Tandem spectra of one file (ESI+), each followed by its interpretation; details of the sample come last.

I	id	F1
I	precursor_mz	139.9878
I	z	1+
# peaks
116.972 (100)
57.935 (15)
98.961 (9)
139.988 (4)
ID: Likely inorganic or metal-containing ion. Observed at 10 s.

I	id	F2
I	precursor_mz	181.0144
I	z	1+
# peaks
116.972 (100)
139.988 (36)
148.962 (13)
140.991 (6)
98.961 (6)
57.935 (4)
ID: Likely inorganic or metal-containing ion. Observed at 11 s.

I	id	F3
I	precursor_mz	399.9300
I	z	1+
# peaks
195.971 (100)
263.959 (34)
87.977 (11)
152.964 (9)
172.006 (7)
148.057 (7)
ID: Likely inorganic or metal-containing ion. Observed at 13 s.

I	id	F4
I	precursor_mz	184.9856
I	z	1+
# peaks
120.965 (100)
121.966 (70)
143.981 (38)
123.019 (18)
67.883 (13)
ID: Likely inorganic or metal-containing ion. Observed at 16 s.

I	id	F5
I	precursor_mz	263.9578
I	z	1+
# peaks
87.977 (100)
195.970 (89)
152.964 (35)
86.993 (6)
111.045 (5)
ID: Likely inorganic or metal-containing ion. Observed at 19 s.

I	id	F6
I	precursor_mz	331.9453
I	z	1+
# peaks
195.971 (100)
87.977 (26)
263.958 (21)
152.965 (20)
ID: Likely inorganic or metal-containing ion. Observed at 24 s.

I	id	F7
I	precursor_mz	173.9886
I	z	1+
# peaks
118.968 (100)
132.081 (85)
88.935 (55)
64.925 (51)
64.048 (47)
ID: Likely inorganic or metal-containing ion. Observed at 29 s.

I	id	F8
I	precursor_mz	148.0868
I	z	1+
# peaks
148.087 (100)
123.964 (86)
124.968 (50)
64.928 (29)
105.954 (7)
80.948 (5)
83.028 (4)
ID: Tentative composition C8H10N3+. Some main peaks are unassigned, so the spectrum may be mixed. Observed at 35 s.

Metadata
MS platform: Q Exactive
Method: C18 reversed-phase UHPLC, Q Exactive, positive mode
Run type: blank
Project: SEED - Rat Cecum
Repository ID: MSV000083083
